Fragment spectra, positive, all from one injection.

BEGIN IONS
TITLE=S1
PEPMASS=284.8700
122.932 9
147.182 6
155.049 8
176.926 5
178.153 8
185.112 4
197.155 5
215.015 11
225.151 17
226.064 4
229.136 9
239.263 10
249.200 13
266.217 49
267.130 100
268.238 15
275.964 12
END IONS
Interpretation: Likely inorganic or metal-containing ion. A better scan would help confirm this. (p = 0.78). Retention time: 1.9 min.

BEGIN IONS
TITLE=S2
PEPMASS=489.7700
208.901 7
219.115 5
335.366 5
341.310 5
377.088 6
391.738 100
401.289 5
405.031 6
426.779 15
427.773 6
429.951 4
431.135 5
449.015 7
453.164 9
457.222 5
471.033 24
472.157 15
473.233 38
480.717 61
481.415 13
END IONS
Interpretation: Likely inorganic or metal-containing ion. A better scan would help confirm this. (p = 0.78). Retention time: 2.0 min.

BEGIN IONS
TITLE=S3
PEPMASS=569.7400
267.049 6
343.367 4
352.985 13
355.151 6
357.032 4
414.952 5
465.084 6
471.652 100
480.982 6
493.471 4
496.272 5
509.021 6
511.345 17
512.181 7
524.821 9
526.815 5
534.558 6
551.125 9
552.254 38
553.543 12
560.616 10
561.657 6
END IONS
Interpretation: Likely inorganic or metal-containing ion. A better scan would help confirm this. (p = 0.78). Retention time: 2.0 min.

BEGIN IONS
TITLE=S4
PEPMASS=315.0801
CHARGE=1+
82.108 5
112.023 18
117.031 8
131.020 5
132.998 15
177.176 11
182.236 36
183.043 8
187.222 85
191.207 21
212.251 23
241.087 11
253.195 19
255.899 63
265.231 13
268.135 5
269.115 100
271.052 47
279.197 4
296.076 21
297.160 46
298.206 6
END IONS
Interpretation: Composition C10H16N2NaO8+; not identified further. This ion alone may not settle the call. Much of the strong signal is not assigned to this ion. Retention time: 2.1 min.

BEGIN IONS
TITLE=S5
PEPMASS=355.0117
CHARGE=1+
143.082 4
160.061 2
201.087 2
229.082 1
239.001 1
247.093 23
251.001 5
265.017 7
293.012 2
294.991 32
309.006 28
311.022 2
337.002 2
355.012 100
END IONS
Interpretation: Precursor loses CH2O2 to 309.006, C2H4O2 to 294.991. Low-mass fragments fit 143.082 C6H11N2O2+. No formula scored well. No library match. Retention time: 2.1 min.

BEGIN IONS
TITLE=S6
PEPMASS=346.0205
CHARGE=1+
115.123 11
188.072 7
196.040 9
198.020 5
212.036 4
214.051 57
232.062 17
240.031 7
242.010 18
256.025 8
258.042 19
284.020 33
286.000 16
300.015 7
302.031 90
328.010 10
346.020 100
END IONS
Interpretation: Likely metal adduct ion. (p = 0.65). Retention time: 2.1 min.

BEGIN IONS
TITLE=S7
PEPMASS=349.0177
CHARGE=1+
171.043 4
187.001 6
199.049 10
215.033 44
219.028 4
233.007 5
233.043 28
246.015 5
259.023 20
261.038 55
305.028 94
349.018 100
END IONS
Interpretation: Precursor loses CO2 to 305.028. Ranked ion formulas (unconfirmed): C9H10N4O9P+ (score 0.30, explains 93%). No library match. Retention time: 2.1 min.

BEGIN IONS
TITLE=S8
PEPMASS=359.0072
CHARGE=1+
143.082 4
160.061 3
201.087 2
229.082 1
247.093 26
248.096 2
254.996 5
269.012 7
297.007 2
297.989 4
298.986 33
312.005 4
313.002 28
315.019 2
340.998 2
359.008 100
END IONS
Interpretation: Precursor loses CH2O2 to 313.002, C2H4O2 to 298.986. Low-mass fragments fit 143.082 C6H11N2O2+. No formula scored well. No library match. Retention time: 2.2 min.

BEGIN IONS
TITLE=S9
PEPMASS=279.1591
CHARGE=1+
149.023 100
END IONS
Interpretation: Likely formula C16H22O4 ([M+H]+, ion C16H23O4+). Class: Benzene and substituted derivatives. (p = 0.86). Retention time: 2.2 min.
Annotated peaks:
149.023 = C8H5O3+
Chance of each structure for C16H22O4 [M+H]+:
0.29 Dibutyl phthalate, CCCCOC(=O)c1ccccc1C(=O)OCCCC
0.06 Diisobutyl phthalate, CC(C)COC(=O)c1ccccc1C(=O)OCC(C)C
0.05 Octyl hydrogen phthalate, CCCCCCCCOC(=O)c1ccccc1C(=O)O
0.60 not listed

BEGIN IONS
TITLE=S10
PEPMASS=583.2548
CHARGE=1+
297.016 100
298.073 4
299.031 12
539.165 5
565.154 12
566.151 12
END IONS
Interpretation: Best ion formula, uncertain: C33H35N4O6+. A better scan would help confirm this. Retention time: 2.4 min.

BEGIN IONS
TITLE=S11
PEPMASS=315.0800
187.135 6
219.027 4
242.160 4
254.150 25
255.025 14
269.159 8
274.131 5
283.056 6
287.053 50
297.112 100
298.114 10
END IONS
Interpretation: Best ion formula, uncertain: C10H16N2NaO8+. This ion alone may not settle the call. Much of the strong signal is not assigned to this ion. Retention time: 2.4 min.

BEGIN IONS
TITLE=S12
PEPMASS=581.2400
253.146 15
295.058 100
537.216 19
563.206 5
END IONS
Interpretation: Best ion formula, uncertain: C33H33N4O6+. A better scan would help confirm this. Retention time: 2.4 min.

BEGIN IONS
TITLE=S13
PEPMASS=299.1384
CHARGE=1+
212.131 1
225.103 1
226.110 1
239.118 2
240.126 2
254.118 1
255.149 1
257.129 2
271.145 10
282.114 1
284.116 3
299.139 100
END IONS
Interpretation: Likely formula C17H18N2O3 ([M+H]+, ion C17H19N2O3+). A better scan would help confirm this. (p = 0.75). Retention time: 2.5 min.
Annotated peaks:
225.103 = C14H13N2O+ (loss of C3H6O2)
239.118 = C15H15N2O+ (loss of C2H4O2)
240.126 = C15H16N2O+•
254.118 = C16H16NO2+ (loss of CH3NO)
255.149 = C16H19N2O+ (loss of CO2)
257.129 = C15H17N2O2+ (loss of C2H2O)
271.145 = C16H19N2O2+ (loss of CO)
284.116 = C16H16N2O3+•
299.139 = C17H19N2O3+ (precursor)

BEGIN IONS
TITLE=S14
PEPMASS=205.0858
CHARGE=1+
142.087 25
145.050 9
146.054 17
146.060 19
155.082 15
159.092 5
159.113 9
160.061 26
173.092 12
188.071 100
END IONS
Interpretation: Best ion formula, uncertain: C12H13O3+. Possibly formed in the source. Much of the strong signal is not assigned to this ion. Retention time: 2.5 min.

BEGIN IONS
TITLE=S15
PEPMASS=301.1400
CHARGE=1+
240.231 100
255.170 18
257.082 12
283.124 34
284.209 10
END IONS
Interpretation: Composition C16H22NaO4+; not identified further. This ion alone may not settle the call. Much of the strong signal is not assigned to this ion. Retention time: 2.5 min.

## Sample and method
Source: Homo sapiens
Acquired on: LTQ Velos ETD
Material: blood plasma
Method: LC-MS/MS lipidomics, positive mode
Clinical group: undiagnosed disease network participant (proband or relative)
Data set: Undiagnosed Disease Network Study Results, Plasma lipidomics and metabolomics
